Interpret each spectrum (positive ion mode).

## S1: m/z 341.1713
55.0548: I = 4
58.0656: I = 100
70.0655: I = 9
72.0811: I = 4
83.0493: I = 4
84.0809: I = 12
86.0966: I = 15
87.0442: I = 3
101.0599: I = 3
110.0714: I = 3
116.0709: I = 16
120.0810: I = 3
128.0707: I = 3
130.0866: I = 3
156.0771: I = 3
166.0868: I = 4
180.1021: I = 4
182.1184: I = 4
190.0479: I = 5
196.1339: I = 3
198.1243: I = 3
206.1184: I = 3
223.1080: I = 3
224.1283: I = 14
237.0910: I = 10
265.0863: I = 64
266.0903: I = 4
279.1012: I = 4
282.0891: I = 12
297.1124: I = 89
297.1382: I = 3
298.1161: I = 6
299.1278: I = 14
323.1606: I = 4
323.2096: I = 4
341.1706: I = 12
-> Small ions: 116.0709 C5H10NO2+, 86.0966 C5H12N+, 84.0809 C5H10N+, 70.0655 C4H8N+, 58.0656 C3H8N+. RT 2.5 min.

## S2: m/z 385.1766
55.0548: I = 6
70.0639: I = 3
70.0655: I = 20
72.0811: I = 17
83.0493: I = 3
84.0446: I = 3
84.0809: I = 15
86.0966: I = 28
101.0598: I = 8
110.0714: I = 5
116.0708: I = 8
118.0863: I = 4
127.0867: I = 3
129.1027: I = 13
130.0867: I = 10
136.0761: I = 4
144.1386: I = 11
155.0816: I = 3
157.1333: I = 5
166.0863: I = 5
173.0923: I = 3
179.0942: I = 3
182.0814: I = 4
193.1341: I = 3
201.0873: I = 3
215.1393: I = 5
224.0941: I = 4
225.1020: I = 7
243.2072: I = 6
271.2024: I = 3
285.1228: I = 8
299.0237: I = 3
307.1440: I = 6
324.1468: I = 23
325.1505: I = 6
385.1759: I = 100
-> Tentative formulas, best first: C21H25N2O5+ 0.69. If right, neutral C21H24N2O5, [M+H]+. Under C21H25N2O5+: fragment formulas: 307.1440 C19H19N2O2+, 225.1020 C14H13N2O+, 215.1393 C10H19N2O3+, 201.0873 C8H13N2O4+, 193.1341 C11H17N2O+, 182.0814 C9H12NO3+, 173.0923 C7H13N2O3+, 166.0863 C9H12NO2+, 157.1333 C8H17N2O+, 155.0816 C7H11N2O2+, 144.1386 C8H18NO+, 136.0761 C8H10NO+, 130.0867 C6H12NO2+, 129.1027 C6H13N2O+, 127.0867 C6H11N2O+, 118.0863 C5H12NO2+, 116.0708 C5H10NO2+, 101.0598 C5H9O2+, 86.0966 C5H12N+, 84.0809 C5H10N+, 84.0446 C4H6NO+, 83.0493 C5H7O+, 72.0811 C4H10N+, 70.0655 C4H8N+, 55.0548 C4H7+. RT 2.3 min.

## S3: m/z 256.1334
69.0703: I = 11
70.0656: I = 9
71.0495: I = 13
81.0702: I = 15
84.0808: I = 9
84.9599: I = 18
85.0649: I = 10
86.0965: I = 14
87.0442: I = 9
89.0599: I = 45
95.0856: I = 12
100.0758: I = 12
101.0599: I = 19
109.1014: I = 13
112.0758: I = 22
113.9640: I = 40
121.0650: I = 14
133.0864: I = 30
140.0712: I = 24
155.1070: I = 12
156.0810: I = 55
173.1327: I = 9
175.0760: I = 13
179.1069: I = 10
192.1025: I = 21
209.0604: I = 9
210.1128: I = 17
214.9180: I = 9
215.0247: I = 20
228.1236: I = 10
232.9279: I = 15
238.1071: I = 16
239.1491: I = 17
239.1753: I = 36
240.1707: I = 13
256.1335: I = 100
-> Likely formula C16H17NO2 ([M+H]+, ion C16H18NO2+). Confidence 0.74. RT 2.5 min.
Peaks: 256.1335 C16H18NO2+ precursor | 192.1025 C11H14NO2+ (C5H4 lost) | 179.1069 C11H15O2+ (C5H3N lost) | 175.0760 C11H11O2+ (C5H7N lost) | 173.1327 C13H17+ (C3HNO2 lost) | 156.0810 C11H10N+ (C5H8O2 lost) | 140.0712 C7H10NO2+ (C9H8 lost) | 121.0650 C8H9O+ (C8H9NO lost) | 112.0758 C6H10NO+ (C10H8O lost) | 109.1014 C8H13+ (C8H5NO2 lost) | 101.0599 C5H9O2+ (C11H9N lost) | 100.0758 C5H10NO+ (C11H8O lost) | 95.0856 C7H11+ (C9H7NO2 lost) | 87.0442 C4H7O2+ (C12H11N lost) | 86.0965 C5H12N+ (C11H6O2 lost) | 85.0649 C5H9O+ (C11H9NO lost) | 84.0808 C5H10N+ (C11H8O2 lost) | 81.0702 C6H9+ (C10H9NO2 lost) | 71.0495 C4H7O+ (C12H11NO lost) | 70.0656 C4H8N+ (C12H10O2 lost) | 69.0703 C5H9+ (C11H9NO2 lost)

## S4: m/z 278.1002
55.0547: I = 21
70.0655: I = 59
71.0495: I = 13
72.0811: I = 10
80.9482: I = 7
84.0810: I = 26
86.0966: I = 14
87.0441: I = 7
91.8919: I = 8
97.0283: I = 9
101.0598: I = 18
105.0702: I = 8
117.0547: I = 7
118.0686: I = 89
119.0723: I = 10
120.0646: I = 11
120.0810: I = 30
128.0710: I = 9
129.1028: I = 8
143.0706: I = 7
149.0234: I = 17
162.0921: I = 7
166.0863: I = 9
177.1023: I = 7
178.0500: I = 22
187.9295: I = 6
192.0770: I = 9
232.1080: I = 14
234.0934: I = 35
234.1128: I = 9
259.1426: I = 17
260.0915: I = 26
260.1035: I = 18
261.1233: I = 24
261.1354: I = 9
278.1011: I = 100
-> Ion formula C12H17NNaO5+; adduct and structure open. Another ion of the same compound would help confirm this. RT 2.2 min.

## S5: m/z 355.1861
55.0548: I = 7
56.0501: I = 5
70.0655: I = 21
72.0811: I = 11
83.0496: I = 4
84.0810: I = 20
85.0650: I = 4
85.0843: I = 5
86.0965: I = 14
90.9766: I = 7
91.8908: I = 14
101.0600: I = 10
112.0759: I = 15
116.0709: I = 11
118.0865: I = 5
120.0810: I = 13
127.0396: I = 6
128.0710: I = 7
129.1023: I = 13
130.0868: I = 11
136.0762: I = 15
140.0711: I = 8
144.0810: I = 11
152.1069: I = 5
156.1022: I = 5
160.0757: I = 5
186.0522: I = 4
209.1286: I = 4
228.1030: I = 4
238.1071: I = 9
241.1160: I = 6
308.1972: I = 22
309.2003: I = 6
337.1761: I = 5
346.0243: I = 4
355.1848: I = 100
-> Mass differences fit H2O to 337.1761, C6H10O4 to 209.1286, C8H13NO5 to 152.1069. Small ions: 156.1022 C8H14NO2+, 152.1069 C9H14NO+, 144.0810 C10H10N+, 140.0711 C7H10NO2+, 136.0762 C8H10NO+, 130.0868 C6H12NO2+, 129.1023 C6H13N2O+, 128.0710 C6H10NO2+, 127.0396 C6H7O3+, 120.0810 C8H10N+, 118.0865 C5H12NO2+, 116.0709 C5H10NO2+, 112.0759 C6H10NO+, 101.0600 C5H9O2+, 86.0965 C5H12N+, 85.0650 C5H9O+, 84.0810 C5H10N+, 83.0496 C5H7O+, 72.0811 C4H10N+, 70.0655 C4H8N+, 56.0501 C3H6N+, 55.0548 C4H7+. Often a marker: 136.0762 (tyrosine immonium), 120.0810 (phenylalanine immonium), 86.0965 (leucine or isoleucine immonium); isomers are possible. RT 2.3 min.

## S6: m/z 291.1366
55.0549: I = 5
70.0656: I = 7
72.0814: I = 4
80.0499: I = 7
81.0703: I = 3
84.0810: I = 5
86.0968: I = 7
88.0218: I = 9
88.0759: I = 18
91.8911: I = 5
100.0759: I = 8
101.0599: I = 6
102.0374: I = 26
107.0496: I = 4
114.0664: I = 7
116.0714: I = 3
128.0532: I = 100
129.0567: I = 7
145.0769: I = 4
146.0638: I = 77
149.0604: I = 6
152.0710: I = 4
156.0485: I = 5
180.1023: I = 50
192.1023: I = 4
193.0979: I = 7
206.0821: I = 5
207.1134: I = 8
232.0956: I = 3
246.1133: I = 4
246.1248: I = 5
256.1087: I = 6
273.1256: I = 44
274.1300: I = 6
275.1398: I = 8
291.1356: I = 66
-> Tentative formulas, best first: C12H23N2O4S+ 0.55. If right, neutral C12H22N2O4S, [M+H]+. Under C12H23N2O4S+: assigned ions: 207.1134 C11H15N2O2+, 193.0979 C10H13N2O2+, 180.1023 C10H14NO2+, 156.0485 C7H10NOS+, 152.0710 C8H10NO2+, 149.0604 C9H9O2+, 146.0638 C6H12NOS+, 128.0532 C6H10NS+, 102.0374 C4H8NS+, 101.0599 C5H9O2+, 100.0759 C5H10NO+, 88.0759 C4H10NO+, 88.0218 C3H6NS+, 86.0968 C5H12N+, 84.0810 C5H10N+, 80.0499 C5H6N+, 70.0656 C4H8N+, 55.0549 C4H7+. Mass differences fit H2O to 273.1256. RT 2.1 min.

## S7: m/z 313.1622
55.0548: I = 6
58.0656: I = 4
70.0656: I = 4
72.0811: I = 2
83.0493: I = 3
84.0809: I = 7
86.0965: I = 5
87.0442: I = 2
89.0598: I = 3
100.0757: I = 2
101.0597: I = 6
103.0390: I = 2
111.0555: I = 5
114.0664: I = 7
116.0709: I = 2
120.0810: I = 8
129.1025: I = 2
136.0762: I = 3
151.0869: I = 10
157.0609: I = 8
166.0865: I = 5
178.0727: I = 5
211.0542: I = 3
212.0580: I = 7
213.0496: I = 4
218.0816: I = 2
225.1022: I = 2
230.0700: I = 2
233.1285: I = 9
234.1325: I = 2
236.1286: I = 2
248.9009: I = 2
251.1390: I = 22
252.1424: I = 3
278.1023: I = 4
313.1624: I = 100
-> Small ions: 151.0869 C8H11N2O+, 136.0762 C8H10NO+, 129.1025 C6H13N2O+, 120.0810 C8H10N+, 116.0709 C5H10NO2+, 114.0664 C4H8N3O+, 111.0555 C5H7N2O+, 103.0390 C4H7O3+, 101.0597 C5H9O2+, 100.0757 C5H10NO+, 89.0598 C4H9O2+, 87.0442 C4H7O2+, 86.0965 C5H12N+, 84.0809 C5H10N+, 83.0493 C5H7O+, 72.0811 C4H10N+, 70.0656 C4H8N+, 58.0656 C3H8N+, 55.0548 C4H7+. Often a marker: 120.0810 (phenylalanine immonium), 86.0965 (leucine or isoleucine immonium), 84.0809 (lysine or pipecolate immonium); isomers are possible. RT 2.3 min.

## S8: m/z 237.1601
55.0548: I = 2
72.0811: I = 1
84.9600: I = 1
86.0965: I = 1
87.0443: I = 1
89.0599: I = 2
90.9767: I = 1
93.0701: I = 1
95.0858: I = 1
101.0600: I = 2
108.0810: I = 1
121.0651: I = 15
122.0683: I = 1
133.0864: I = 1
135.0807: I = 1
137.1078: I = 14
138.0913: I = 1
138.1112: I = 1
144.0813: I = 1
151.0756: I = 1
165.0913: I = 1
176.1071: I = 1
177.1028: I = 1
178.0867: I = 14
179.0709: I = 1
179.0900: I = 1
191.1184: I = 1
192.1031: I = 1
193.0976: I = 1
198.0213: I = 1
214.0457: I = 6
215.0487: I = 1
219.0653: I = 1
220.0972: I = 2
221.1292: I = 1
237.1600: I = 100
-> Ion formula probably C13H21N2O2+. Confidence 0.82. RT 2.5 min.
Peaks: 237.1600 C13H21N2O2+ precursor | 221.1292 C12H17N2O2+ (CH4 lost) | 192.1031 C11H14NO2+ (C2H7N lost) | 191.1184 C11H15N2O+ (C2H6O lost) | 178.0867 C10H12NO2+ (C3H9N lost) | 176.1071 C11H14NO+ (C2H7NO lost) | 165.0913 C10H13O2+ (C3H8N2 lost) | 151.0756 C9H11O2+ (C4H10N2 lost) | 144.0813 C10H10N+ (C3H11NO2 lost) | 137.1078 C8H13N2+ (C5H8O2 lost) | 135.0807 C9H11O+ (C4H10N2O lost) | 121.0651 C8H9O+ (C5H12N2O lost) | 108.0810 C7H10N+ (C6H11NO2 lost) | 101.0600 C5H9O2+ (C8H12N2 lost) | 95.0858 C7H11+ (C6H10N2O2 lost) | 93.0701 C7H9+ (C6H12N2O2 lost) | 86.0965 C5H12N+ (C8H9NO2 lost) | 72.0811 C4H10N+ (C9H11NO2 lost) | 55.0548 C4H7+ (C9H14N2O2 lost)

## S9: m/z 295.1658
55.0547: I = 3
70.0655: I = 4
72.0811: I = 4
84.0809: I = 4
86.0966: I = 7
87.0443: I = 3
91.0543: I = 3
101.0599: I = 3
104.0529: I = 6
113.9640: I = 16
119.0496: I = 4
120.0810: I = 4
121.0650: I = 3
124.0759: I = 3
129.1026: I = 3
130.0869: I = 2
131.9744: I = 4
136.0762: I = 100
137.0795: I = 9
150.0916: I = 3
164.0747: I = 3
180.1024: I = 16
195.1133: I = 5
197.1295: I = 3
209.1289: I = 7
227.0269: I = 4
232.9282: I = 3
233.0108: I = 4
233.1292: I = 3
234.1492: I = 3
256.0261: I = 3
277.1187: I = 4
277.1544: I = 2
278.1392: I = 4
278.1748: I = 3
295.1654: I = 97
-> [M+H]+ of C15H22N2O4; probably H-Tyr-Leu-OH, CC(C)CC(NC(=O)C(N)Cc1ccc(O)cc1)C(=O)O or a near isomer. Class: Carboxylic acids and derivatives. Confidence 0.78. RT 2.5 min.
Peaks: 295.1654 C15H23N2O4+ precursor | 209.1289 C11H17N2O2+ (C4H6O2 lost) | 195.1133 C10H15N2O2+ (C5H8O2 lost) | 180.1024 C10H14NO2+ (C5H9NO2 lost) | 136.0762 C8H10NO+ (C7H13NO3 lost) | 86.0966 C5H12N+ | 84.0809 C5H10N+ | 70.0655 C4H8N+

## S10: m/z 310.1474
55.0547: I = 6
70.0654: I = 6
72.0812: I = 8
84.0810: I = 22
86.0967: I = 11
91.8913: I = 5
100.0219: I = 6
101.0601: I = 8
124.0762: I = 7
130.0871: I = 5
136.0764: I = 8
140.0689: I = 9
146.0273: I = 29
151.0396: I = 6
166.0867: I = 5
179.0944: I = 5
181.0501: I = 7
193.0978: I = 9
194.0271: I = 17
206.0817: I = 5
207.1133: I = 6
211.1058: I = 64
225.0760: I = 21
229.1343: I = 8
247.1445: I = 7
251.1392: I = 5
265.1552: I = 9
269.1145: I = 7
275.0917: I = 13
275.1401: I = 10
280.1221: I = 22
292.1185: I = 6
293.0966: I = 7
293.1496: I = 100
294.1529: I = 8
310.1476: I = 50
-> Small ions: 136.0764 C8H10NO+, 124.0762 C7H10NO+, 101.0601 C5H9O2+, 86.0967 C5H12N+, 84.0810 C5H10N+, 72.0812 C4H10N+, 70.0654 C4H8N+, 55.0547 C4H7+. Often a marker: 84.0810 (lysine or pipecolate immonium); isomers are possible. RT 2.1 min.

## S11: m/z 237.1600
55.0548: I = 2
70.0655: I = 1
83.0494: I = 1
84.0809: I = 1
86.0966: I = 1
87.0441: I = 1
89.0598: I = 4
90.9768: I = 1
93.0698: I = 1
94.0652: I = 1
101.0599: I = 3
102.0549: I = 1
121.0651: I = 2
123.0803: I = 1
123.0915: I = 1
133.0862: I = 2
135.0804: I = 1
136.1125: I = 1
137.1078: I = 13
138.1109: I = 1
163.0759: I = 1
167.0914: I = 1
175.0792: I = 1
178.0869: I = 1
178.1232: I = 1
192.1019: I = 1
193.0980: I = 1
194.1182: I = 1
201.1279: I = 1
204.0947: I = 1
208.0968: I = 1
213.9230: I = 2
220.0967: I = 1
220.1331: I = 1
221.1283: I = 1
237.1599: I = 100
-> Ion formula probably C13H21N2O2+. This scan alone may not settle the call. Confidence 0.71. RT 2.1 min.
Peaks: 237.1599 C13H21N2O2+ precursor | 221.1283 C12H17N2O2+ (CH4 lost) | 220.1331 C13H18NO2+ (NH3 lost) | 194.1182 C11H16NO2+ (C2H5N lost) | 193.0980 C10H13N2O2+ (C3H8 lost) | 192.1019 C11H14NO2+ (C2H7N lost) | 178.1232 C11H16NO+ (C2H5NO lost) | 178.0869 C10H12NO2+ (C3H9N lost) | 163.0759 C10H11O2+ (C3H10N2 lost) | 137.1078 C8H13N2+ (C5H8O2 lost) | 136.1125 C9H14N+ (C4H7NO2 lost) | 135.0804 C9H11O+ (C4H10N2O lost) | 123.0915 C7H11N2+ (C6H10O2 lost) | 123.0803 C8H11O+ (C5H10N2O lost) | 121.0651 C8H9O+ (C5H12N2O lost) | 102.0549 C4H8NO2+ (C9H13N lost) | 101.0599 C5H9O2+ (C8H12N2 lost) | 94.0652 C6H8N+ (C7H13NO2 lost) | 93.0698 C7H9+ (C6H12N2O2 lost) | 87.0441 C4H7O2+ (C9H14N2 lost) | 86.0966 C5H12N+ (C8H9NO2 lost) | 84.0809 C5H10N+ (C8H11NO2 lost) | 83.0494 C5H7O+ (C8H14N2O lost) | 70.0655 C4H8N+ (C9H13NO2 lost) | 55.0548 C4H7+ (C9H14N2O2 lost)

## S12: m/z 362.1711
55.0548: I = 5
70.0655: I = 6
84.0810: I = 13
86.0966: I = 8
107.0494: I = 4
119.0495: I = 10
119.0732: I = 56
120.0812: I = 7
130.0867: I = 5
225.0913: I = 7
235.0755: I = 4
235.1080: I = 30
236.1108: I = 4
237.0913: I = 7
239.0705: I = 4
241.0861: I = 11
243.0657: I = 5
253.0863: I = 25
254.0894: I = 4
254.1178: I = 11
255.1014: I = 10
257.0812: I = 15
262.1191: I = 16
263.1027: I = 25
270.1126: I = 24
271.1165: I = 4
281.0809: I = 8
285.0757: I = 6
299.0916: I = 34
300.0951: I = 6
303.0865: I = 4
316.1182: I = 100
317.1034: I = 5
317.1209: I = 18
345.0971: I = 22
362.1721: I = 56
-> Ion formula probably C18H24N3O5+. Another ion of the same compound would help confirm this. Confidence 0.56. RT 2.1 min.
Peaks: 362.1721 C18H24N3O5+ precursor | 316.1182 C17H18NO5+ (CH6N2 lost) | 270.1126 C16H16NO3+ (C2H8N2O2 lost) | 263.1027 C13H15N2O4+ (C5H9NO lost) | 262.1191 C13H16N3O3+ (C5H8O2 lost) | 257.0812 C15H13O4+ (C3H11N3O lost) | 255.1014 C16H15O3+ (C2H9N3O2 lost) | 254.1178 C16H16NO2+ (C2H8N2O3 lost) | 253.0863 C16H13O3+ (C2H11N3O2 lost) | 243.0657 C14H11O4+ (C4H13N3O lost) | 241.0861 C15H13O3+ (C3H11N3O2 lost) | 239.0705 C15H11O3+ (C3H13N3O2 lost) | 237.0913 C16H13O2+ (C2H11N3O3 lost) | 235.1080 C12H15N2O3+ (C6H9NO2 lost) | 235.0755 C16H11O2+ (C2H13N3O3 lost) | 225.0913 C15H13O2+ (C3H11N3O3 lost) | 130.0867 C6H12NO2+ | 120.0812 C8H10N+ | 119.0732 C8H9N+• | 119.0495 C8H7O+ | 107.0494 C7H7O+ | 86.0966 C5H12N+ | 84.0810 C5H10N+ | 70.0655 C4H8N+ | 55.0548 C4H7+

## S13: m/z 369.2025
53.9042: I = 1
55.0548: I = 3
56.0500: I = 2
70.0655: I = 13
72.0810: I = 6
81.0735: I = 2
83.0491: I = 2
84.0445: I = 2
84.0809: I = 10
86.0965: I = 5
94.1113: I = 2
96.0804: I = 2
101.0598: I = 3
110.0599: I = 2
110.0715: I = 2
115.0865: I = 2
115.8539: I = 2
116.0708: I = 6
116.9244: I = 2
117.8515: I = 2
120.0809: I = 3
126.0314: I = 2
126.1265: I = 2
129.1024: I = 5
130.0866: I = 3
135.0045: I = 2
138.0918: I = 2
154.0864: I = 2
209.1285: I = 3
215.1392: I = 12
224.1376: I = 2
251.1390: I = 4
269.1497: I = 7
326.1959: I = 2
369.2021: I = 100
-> Ion formula probably C18H29N2O6+. Confidence 0.65. RT 2.1 min.
Peaks: 369.2021 C18H29N2O6+ precursor | 326.1959 C17H28NO5+ (HNCO lost) | 269.1497 C13H21N2O4+ (C5H8O2 lost) | 251.1390 C13H19N2O3+ (C5H10O3 lost) | 215.1392 C10H19N2O3+ (C8H10O3 lost) | 209.1285 C11H17N2O2+ (C7H12O4 lost) | 154.0864 C8H12NO2+ | 138.0918 C8H12NO+ | 135.0045 C2H3N2O5+ | 130.0866 C6H12NO2+ | 129.1024 C6H13N2O+ | 126.0314 C6H6O3+• | 120.0809 C8H10N+ | 116.0708 C5H10NO2+ | 115.0865 C5H11N2O+ | 110.0599 C6H8NO+ | 101.0598 C5H9O2+ | 96.0804 C6H10N+ | 86.0965 C5H12N+ | 84.0809 C5H10N+ | 84.0445 C4H6NO+ | 83.0491 C5H7O+ | 72.0810 C4H10N+ | 70.0655 C4H8N+ | 56.0500 C3H6N+ | 55.0548 C4H7+

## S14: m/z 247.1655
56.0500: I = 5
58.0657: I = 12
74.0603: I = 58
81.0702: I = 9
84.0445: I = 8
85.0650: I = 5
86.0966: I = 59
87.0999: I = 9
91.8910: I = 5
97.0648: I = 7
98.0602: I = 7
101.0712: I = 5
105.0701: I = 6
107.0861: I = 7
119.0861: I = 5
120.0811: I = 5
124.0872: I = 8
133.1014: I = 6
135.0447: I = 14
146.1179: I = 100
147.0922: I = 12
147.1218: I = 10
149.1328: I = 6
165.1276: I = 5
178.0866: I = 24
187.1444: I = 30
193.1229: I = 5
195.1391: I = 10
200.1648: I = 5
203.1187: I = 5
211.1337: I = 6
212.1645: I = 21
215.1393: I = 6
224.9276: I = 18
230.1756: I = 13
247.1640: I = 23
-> Likely formula C11H22N2O4 ([M+H]+, ion C11H23N2O4+). Class: Carboxylic acids and derivatives. Confidence 0.83. RT 2.2 min.
Ranked candidates for C11H22N2O4 [M+H]+: CCC(C)C(NC(=O)C(N)C(C)O)C(=O)OC (in silico) (0.11) | COC(=O)C(CC(C)C)NC(=O)C(N)C(C)O (in silico) (0.04) | CCC(C)C(NC(=O)C(N)COC)C(=O)OC (0.03) | none of these (0.82)
Peaks: 247.1640 C11H23N2O4+ precursor | 215.1393 C10H19N2O3+ (CH4O lost) | 187.1444 C9H19N2O2+ (C2H4O2 lost) | 147.0922 C9H11N2+ (C2H12O4 lost) | 146.1179 C7H16NO2+ (C4H7NO2 lost) | 135.0447 C8H7O2+ (C3H16N2O2 lost) | 133.1014 C10H13+ (CH10N2O4 lost) | 120.0811 C8H10N+ (C3H13NO4 lost) | 119.0861 C9H11+ (C2H12N2O4 lost) | 107.0861 C8H11+ (C3H12N2O4 lost) | 105.0701 C8H9+ (C3H14N2O4 lost) | 101.0712 C4H9N2O+ (C7H14O3 lost) | 98.0602 C5H8NO+ (C6H15NO3 lost) | 97.0648 C6H9O+ (C5H14N2O3 lost) | 86.0966 C5H12N+ (C6H11NO4 lost) | 85.0650 C5H9O+ (C6H14N2O3 lost) | 84.0445 C4H6NO+ (C7H17NO3 lost) | 81.0702 C6H9+ (C5H14N2O4 lost) | 74.0603 C3H8NO+ (C8H15NO3 lost) | 58.0657 C3H8N+ (C8H15NO4 lost) | 56.0500 C3H6N+ (C8H17NO4 lost)

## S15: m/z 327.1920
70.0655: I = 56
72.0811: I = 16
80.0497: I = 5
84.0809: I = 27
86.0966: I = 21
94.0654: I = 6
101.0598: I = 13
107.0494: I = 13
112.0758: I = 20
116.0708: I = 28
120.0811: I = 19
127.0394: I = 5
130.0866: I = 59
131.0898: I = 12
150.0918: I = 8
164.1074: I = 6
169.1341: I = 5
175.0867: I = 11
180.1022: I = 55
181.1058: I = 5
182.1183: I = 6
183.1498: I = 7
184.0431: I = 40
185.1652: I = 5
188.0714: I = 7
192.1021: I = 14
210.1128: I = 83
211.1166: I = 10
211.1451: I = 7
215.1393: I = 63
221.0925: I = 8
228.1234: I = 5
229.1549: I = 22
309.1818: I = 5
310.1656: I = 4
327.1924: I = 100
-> Ion formula probably C16H27N2O5+. This scan alone may not settle the call. Confidence 0.69. RT 2.2 min.
Peaks: 327.1924 C16H27N2O5+ precursor | 310.1656 C16H24NO5+ (NH3 lost) | 309.1818 C16H25N2O4+ (H2O lost) | 229.1549 C11H21N2O3+ (C5H6O2 lost) | 228.1234 C11H18NO4+ (C5H9NO lost) | 215.1393 C10H19N2O3+ (C6H8O2 lost) | 211.1451 C11H19N2O2+ (C5H8O3 lost) | 210.1128 C11H16NO3+ (C5H11NO2 lost) | 192.1021 C11H14NO2+ (C5H13NO3 lost) | 185.1652 C10H21N2O+ (C6H6O4 lost) | 183.1498 C10H19N2O+ (C6H8O4 lost) | 182.1183 C10H16NO2+ (C6H11NO3 lost) | 180.1022 C10H14NO2+ (C6H13NO3 lost) | 175.0867 C10H11N2O+ (C6H16O4 lost) | 169.1341 C9H17N2O+ (C7H10O4 lost) | 164.1074 C10H14NO+ (C6H13NO4 lost) | 150.0918 C9H12NO+ (C7H15NO4 lost) | 130.0866 C6H12NO2+ (C10H15NO3 lost) | 127.0394 C6H7O3+ | 120.0811 C8H10N+ | 116.0708 C5H10NO2+ | 112.0758 C6H10NO+ | 107.0494 C7H7O+ | 101.0598 C5H9O2+ | 94.0654 C6H8N+ | 86.0966 C5H12N+ | 84.0809 C5H10N+ | 80.0497 C5H6N+ | 72.0811 C4H10N+ | 70.0655 C4H8N+

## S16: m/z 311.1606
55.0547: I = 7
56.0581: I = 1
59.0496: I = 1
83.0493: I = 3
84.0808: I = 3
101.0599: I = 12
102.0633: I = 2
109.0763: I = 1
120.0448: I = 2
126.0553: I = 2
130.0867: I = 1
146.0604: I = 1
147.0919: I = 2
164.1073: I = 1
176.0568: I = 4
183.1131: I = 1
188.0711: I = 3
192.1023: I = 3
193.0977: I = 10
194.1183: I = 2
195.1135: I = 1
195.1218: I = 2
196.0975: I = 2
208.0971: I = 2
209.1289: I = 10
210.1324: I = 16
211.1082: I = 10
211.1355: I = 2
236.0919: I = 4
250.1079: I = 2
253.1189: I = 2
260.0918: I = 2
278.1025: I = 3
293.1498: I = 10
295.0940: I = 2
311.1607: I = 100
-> Mass differences fit H2O to 293.1498. Small ions: 164.1073 C10H14NO+, 147.0919 C9H11N2+, 130.0867 C6H12NO2+, 126.0553 C6H8NO2+, 109.0763 C6H9N2+, 101.0599 C5H9O2+, 84.0808 C5H10N+, 83.0493 C5H7O+, 59.0496 C3H7O+, 55.0547 C4H7+. Often a marker: 84.0808 (lysine or pipecolate immonium); isomers are possible. RT 2.3 min.

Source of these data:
Source: Homo sapiens
Acquired on: Q Exactive
Preparation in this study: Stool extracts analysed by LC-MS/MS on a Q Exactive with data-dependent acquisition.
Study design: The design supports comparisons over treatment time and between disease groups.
Time: week 2
Clinical group: inflammatory bowel disease
Material: feces
Project: Untargeted Metabolomics Samples UCSD
Keywords: untargeted metabolomics, LCMS
